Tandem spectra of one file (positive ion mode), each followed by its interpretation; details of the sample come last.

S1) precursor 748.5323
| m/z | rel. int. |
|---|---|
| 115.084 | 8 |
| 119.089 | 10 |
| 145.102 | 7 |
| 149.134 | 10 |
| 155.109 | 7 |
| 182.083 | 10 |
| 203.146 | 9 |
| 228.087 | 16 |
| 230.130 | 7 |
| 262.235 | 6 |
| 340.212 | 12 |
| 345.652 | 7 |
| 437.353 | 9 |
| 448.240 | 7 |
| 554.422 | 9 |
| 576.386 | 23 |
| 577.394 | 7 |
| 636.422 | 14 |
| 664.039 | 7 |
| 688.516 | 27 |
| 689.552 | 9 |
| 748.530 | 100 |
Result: Neutral losses: C2H4O2 to 688.516. Fragments with one fitting formula: 149.134 C11H17+, 145.102 C11H13+. Elutes at 9.3 min.

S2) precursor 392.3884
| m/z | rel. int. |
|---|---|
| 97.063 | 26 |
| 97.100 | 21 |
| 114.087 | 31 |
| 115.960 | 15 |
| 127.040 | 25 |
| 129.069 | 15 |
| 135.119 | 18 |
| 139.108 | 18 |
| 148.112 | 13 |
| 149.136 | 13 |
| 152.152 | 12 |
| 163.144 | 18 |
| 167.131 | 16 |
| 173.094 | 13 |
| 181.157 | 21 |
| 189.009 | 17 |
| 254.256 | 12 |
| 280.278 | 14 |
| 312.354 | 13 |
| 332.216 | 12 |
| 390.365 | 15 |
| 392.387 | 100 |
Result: Fragments with one fitting formula: 163.144 C7H19N2O2+, 148.112 C10H14N+. Elutes at 8.9 min.

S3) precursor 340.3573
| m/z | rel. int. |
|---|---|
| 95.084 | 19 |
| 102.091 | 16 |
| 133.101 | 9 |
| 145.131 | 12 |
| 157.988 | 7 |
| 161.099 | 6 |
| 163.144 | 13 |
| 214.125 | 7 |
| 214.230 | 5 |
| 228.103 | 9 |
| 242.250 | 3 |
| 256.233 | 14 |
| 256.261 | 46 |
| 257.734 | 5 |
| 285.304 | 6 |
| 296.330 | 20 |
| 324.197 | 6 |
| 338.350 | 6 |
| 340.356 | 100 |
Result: The ion is C22H46NO+. A better scan would help confirm this. Elutes at 9.0 min.

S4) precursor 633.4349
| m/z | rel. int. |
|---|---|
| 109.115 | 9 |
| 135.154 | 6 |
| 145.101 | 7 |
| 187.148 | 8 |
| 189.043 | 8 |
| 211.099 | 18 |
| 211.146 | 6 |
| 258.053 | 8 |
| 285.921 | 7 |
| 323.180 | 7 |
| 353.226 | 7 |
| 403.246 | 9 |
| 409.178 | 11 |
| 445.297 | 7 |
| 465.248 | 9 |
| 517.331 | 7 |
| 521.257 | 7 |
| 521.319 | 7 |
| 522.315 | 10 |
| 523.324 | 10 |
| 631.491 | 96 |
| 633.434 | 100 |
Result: Ion formula probably C35H62NaO8+. A better scan would help confirm this. Elutes at 9.3 min.

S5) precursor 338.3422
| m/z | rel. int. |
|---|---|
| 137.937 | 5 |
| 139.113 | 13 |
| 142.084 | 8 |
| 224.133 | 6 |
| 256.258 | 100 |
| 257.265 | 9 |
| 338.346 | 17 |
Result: The ion is C22H44NO+. A better scan would help confirm this. Much of the strong signal is not assigned to this ion. Elutes at 9.3 min.

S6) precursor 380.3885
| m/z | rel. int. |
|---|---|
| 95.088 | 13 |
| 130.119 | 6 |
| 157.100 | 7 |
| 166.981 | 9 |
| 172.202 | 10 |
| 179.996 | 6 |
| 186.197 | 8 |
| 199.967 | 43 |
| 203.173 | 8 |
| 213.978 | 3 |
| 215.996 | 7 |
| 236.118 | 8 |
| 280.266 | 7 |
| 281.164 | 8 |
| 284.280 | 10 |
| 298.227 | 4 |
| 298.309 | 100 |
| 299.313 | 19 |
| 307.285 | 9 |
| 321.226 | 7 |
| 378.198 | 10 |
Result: C25H50NO+; most likely C25H49NO as [M+H]+. No structure assigned. Confidence 0.72. Elutes at 9.0 min.
Fragment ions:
- 280.266 = C18H34NO+
- 298.309 = C19H40NO+
Possible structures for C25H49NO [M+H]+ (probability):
- CCCCCCCCCCCCCCCCCCC(=O)NC1CCCCC1 (in silico) 13%
- CCCCCCCCCCCCCCCCCC(=O)N(C)C1CCCCC1 (in silico) 6%
- none of these 81%

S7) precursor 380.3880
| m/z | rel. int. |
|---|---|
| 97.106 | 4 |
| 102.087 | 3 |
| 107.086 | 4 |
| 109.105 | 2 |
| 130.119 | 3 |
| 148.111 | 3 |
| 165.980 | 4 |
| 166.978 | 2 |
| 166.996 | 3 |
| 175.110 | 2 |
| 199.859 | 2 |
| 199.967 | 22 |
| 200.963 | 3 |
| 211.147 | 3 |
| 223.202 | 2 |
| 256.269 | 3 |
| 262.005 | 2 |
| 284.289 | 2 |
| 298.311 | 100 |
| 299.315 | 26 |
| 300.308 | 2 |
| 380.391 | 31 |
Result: C25H50NO+; most likely C25H49NO as [M+H]+. No structure assigned. A better scan would help confirm this. Confidence 0.72. Elutes at 9.0 min.
Fragment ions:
- 107.086 = C8H11+
- 298.311 = C19H40NO+
- 380.391 = precursor
Possible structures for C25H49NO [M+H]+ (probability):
- CCCCCCCCCCCCCCCCCCC(=O)NC1CCCCC1 (in silico) 9%
- CCCCCCCCCCCCCCCCCC(=O)N(C)C1CCCCC1 (in silico) 5%
- none of these 86%

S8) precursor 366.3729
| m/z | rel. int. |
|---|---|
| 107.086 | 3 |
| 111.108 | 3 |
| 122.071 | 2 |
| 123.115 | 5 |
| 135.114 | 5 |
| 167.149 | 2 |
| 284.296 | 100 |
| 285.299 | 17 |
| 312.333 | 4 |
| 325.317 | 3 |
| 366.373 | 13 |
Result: Ion formula probably C24H48NO+. A better scan would help confirm this. Confidence 0.87. Elutes at 9.0 min.
Fragment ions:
- 284.296 = C18H38NO+
- 366.373 = precursor

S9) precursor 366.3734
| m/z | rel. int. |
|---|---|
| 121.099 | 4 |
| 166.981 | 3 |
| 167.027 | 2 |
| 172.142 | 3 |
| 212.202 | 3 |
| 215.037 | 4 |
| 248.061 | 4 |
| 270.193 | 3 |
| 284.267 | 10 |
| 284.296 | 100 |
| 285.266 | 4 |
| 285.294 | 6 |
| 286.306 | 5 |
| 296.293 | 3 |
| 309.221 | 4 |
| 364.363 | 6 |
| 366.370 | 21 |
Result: [M+H]+ of C24H47NO; probably N-cyclohexyloctadecanamide, CCCCCCCCCCCCCCCCCC(=O)NC1CCCCC1 or a near isomer. A better scan would help confirm this. Confidence 0.73. Elutes at 9.1 min.
Fragment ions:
- 284.296 = C18H38NO+
- 366.370 = precursor
Possible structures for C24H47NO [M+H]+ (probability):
- N-cyclohexyloctadecanamide, CCCCCCCCCCCCCCCCCC(=O)NC1CCCCC1 73%
- none of these 27%

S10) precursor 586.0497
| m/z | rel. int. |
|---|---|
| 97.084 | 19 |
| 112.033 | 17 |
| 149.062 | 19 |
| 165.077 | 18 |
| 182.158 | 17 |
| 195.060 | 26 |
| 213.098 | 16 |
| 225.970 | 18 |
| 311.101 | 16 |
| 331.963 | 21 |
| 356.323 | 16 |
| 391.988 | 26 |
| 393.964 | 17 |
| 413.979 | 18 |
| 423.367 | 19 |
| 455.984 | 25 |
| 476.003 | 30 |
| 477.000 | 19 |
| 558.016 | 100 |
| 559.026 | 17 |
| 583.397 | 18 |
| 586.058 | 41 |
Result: Neutral losses: C2H4 to 558.016. Elutes at 9.0 min.

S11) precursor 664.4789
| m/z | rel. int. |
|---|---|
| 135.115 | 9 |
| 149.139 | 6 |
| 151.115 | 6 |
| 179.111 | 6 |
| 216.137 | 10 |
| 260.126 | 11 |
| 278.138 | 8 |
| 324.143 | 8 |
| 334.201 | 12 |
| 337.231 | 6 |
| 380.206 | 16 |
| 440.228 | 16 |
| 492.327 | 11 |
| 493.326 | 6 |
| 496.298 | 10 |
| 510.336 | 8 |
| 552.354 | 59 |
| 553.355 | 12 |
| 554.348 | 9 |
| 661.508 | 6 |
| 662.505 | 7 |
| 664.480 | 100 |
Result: Ion formula probably C38H66NO8+. A better scan would help confirm this. Confidence 0.78. Elutes at 9.1 min.
Fragment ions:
- 216.137 = C14H18NO+
- 278.138 = C15H20NO4+
- 324.143 = C16H22NO6+
- 334.201 = C19H28NO4+
- 380.206 = C20H30NO6+
- 440.228 = C22H34NO8+
- 552.354 = C30H50NO8+
- 664.480 = precursor

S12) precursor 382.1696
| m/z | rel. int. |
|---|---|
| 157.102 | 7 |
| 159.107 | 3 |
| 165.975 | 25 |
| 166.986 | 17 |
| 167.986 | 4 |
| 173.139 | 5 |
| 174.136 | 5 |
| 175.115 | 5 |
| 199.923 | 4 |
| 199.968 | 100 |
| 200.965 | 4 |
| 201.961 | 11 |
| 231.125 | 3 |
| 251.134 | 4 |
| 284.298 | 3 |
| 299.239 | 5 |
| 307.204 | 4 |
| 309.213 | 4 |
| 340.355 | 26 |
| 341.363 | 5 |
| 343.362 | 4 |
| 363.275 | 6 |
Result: Fragments with one fitting formula: 173.139 C7H17N4O+, 157.102 C12H13+. Elutes at 8.9 min.

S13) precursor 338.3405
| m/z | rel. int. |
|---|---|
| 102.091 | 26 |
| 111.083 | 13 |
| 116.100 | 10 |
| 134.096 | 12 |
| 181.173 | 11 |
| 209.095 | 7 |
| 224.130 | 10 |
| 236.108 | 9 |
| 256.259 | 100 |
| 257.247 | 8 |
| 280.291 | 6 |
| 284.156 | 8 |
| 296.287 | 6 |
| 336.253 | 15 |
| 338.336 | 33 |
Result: The ion is C22H44NO+. A better scan would help confirm this. Much of the strong signal is not assigned to this ion. Elutes at 9.1 min.

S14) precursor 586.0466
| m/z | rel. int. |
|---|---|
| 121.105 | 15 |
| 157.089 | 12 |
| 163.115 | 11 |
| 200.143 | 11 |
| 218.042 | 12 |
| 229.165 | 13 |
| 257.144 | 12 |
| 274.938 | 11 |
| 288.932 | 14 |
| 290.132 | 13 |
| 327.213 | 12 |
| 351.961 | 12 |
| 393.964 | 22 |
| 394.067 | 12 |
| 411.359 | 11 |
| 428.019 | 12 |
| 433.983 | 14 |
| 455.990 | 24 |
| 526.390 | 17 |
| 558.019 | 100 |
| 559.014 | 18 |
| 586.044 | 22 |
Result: Neutral losses: C2H4 to 558.019. Elutes at 9.0 min.

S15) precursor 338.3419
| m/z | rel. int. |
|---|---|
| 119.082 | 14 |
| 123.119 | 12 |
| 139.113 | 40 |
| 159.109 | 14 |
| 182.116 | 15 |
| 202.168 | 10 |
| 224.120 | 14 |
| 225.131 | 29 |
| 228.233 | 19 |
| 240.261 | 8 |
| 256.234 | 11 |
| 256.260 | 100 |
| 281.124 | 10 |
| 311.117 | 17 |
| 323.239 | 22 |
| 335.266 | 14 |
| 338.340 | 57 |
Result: Ion formula probably C22H44NO+. A better scan would help confirm this. Much of the strong signal is not assigned to this ion. Elutes at 9.0 min.

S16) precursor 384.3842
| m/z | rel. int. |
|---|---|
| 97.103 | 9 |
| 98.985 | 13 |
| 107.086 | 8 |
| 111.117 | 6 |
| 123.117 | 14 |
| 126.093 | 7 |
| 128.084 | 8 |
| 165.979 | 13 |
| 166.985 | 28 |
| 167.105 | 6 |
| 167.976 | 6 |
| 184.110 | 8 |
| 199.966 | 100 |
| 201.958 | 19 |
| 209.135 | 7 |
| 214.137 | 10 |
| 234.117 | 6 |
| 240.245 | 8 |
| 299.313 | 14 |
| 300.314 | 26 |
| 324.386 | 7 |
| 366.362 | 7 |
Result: Ion formula probably C24H50NO2+. A better scan would help confirm this. Much of the strong signal is not assigned to this ion. Elutes at 9.0 min.

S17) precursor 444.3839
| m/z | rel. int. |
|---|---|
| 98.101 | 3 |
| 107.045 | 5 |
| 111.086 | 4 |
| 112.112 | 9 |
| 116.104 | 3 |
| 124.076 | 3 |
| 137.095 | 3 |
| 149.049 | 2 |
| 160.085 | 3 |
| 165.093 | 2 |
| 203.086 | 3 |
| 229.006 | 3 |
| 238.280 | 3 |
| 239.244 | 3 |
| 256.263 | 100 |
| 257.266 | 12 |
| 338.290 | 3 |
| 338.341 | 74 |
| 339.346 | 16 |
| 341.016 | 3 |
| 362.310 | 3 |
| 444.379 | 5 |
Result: Tentative formulas, best first: C29H50NO2+ (48% of fragment height). If right, neutral C29H49NO2, [M+H]+. Assuming C29H50NO2+: fragment formulas: 338.341 C22H44NO+, 256.263 C16H34NO+, 112.112 C7H14N+. Elutes at 9.0 min.

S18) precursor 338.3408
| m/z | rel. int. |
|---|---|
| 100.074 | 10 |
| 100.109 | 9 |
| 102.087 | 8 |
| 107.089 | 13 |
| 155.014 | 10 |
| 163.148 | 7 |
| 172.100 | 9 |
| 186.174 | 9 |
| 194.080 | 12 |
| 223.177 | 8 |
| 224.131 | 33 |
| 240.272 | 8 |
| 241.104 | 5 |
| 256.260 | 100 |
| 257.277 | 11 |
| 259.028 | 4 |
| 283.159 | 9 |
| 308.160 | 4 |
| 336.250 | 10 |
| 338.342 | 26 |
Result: Ion formula probably C22H44NO+. Much of the strong signal is not assigned to this ion. Elutes at 9.2 min.

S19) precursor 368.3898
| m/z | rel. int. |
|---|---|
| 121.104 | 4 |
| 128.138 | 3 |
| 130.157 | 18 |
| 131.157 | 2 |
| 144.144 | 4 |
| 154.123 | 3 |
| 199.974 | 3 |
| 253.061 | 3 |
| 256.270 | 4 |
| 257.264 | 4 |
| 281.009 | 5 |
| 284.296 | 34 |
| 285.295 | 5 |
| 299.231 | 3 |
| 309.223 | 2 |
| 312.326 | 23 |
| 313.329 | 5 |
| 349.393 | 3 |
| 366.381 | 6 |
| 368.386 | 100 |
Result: Ion formula probably C24H50NO+. A better scan would help confirm this. Confidence 0.88. Elutes at 9.3 min.
Fragment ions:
- 284.296 = C18H38NO+
- 312.326 = C20H42NO+

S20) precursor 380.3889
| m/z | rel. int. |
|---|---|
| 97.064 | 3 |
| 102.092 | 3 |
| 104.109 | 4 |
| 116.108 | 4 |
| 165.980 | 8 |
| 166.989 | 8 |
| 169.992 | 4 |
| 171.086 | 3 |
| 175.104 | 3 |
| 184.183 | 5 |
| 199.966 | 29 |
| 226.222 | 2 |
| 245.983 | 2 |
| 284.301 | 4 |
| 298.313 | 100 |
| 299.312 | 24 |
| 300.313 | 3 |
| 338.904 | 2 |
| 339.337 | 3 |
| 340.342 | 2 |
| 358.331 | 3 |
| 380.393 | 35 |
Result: C25H50NO+; most likely C25H49NO as [M+H]+. No structure assigned. Confidence 0.70. Elutes at 9.0 min.
Fragment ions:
- 298.313 = C19H40NO+
- 380.393 = precursor

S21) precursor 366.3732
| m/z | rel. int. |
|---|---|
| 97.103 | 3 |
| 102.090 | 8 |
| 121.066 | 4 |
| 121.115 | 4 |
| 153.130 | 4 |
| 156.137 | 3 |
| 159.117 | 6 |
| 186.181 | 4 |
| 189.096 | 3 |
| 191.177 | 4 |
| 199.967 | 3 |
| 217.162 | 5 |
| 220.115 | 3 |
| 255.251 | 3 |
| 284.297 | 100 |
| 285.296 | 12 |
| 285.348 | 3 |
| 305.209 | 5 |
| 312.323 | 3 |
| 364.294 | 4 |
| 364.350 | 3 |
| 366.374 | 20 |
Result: Ion formula probably C24H48NO+. A better scan would help confirm this. Confidence 0.90. Elutes at 9.1 min.
Fragment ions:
- 284.297 = C18H38NO+
- 366.374 = precursor

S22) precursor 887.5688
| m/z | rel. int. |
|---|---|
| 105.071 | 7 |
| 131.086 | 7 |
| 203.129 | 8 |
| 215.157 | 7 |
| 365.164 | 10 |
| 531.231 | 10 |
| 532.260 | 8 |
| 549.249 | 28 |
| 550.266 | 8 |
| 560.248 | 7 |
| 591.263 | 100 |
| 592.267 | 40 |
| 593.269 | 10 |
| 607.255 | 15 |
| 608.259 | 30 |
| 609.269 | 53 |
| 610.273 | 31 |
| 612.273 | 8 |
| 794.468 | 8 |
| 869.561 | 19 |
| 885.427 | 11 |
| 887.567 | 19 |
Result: Ion formula probably C55H75N4O6+. Confidence 0.64. Elutes at 9.2 min.
Fragment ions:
- 105.071 = C8H9+
- 131.086 = C10H11+
- 531.231 = C34H31N2O4+
- 532.260 = C34H34N3O3+
- 549.249 = C33H33N4O4+
- 591.263 = C35H35N4O5+
- 607.255 = C35H35N4O6+
- 608.259 = C35H36N4O6+•
- 609.269 = C35H37N4O6+
- 869.561 = C55H73N4O5+
- 887.567 = precursor
Possible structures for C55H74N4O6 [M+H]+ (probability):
- Bacteriochlorophyll B, CC=C1c2cc3[nH]c4c(c3C)C(=O)C(C(=O)OC)c4c3nc(cc4[nH]c(cc(n2)C1C)c(C(C)=O)c4C)C(C)C3CCC(=O)OCC=C(C)CCCC(C)CCCC(C)CCCC(C)C 20%
- C=Cc1c2[nH]c(c1C)C=C1NC(=C3c4[nH]c(c(C)c4C(=O)C3C(=O)OC)C=c3[nH]c(c(C=O)c3CC)=C2)C(CCC(=O)OCC=C(C)CCCC(C)CCCC(C)CCCC(C)C)C1C 4%
- C=Cc1c(=CO)c2cc3nc(c4c5nc(cc6[nH]c(cc1[nH]2)c(C)c6CC)=C(C)C5=C(O)C4C(=O)OC)C(CCC(=O)OCC=C(C)CCCC(C)CCCC(C)CCCC(C)C)C3C 4%
- none of these 72%

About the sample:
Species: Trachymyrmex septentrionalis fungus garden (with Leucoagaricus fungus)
Acquired on: maXis
Setting: New York (colony collection site)
Extract: dichloromethane-methanol 2:1
Health: healthy
Method: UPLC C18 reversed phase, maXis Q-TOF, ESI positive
Material: fungus garden
Latitude and longitude as deposited: 40.89 N, 72.82 W
Title: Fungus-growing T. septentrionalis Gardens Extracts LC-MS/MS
